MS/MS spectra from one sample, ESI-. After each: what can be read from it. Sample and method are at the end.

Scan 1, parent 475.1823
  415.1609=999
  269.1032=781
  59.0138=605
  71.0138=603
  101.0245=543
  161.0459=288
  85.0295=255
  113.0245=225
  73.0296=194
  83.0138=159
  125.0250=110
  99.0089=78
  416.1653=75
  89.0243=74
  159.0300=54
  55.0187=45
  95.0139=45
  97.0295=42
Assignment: Tentatively CC1OC(OCc2ccccc2)C(O)C(OC2OC(CO)C(O)C(O)C2O)C1O or a related isomer (C19H28O10, [M+CH3COO]-). Energy setting: 27.5.
Peak assignments: 55.0187: C3H3O-; 59.0138: C2H3O2-; 71.0138: C3H3O2-; 73.0296: C3H5O2-; 83.0138: C4H3O2-; 85.0295: C4H5O2-; 89.0243: C3H5O3-; 95.0139: C5H3O2-; 97.0295: C5H5O2-; 99.0089: C4H3O3-; 101.0245: C4H5O3-; 113.0245: C5H5O3-; 125.0250: C6H5O3-; 159.0300: C6H7O5-; 161.0459: C6H9O5-; 269.1032: C13H17O6-; 415.1609: C19H27O10- loss of C2H4O2

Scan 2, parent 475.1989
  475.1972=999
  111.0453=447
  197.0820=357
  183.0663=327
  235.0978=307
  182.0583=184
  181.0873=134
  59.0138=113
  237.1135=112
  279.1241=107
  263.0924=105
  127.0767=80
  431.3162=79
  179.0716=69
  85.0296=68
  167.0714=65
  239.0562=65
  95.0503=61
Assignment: By mass alone: 127.0767 C7H11O2-, 111.0453 C6H7O2-, 95.0503 C6H7O-, 85.0296 C4H5O2-, 59.0138 C2H3O2-. Ranked ion formulas (unconfirmed): C25H31O9- (score 0.28, explains 96%). Energy setting: 27.5.

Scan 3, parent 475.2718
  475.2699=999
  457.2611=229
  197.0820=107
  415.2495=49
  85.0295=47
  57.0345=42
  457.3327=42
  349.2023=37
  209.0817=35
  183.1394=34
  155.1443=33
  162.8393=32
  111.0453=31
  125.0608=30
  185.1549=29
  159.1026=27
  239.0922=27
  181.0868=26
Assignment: Precursor loses H2O to 457.2611. Ranked ion formulas (unconfirmed): C27H39O7- (score 0.73, explains 87%). Under C27H39O7-: main product ions: 457.2611 C27H37O6-, 415.2495 C25H35O5-, 349.2023 C20H29O5-, 239.0922 C12H15O5-, 209.0817 C11H13O4-, 197.0820 C10H13O4-, 185.1549 C11H21O2-, 183.1394 C11H19O2-, 181.0868 C10H13O3-, 159.1026 C8H15O3-, 155.1443 C10H19O-, 125.0608 C7H9O2-, 111.0453 C6H7O2-, 85.0295 C4H5O2-, 57.0345 C3H5O-. Energy setting: 27.5.

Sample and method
Organism listed for the study: Callistemon rigidus
Instrument: Q Exactive
Title: Reference metabolome of Callistemon rigidus, several tissues, redundant spectra removed
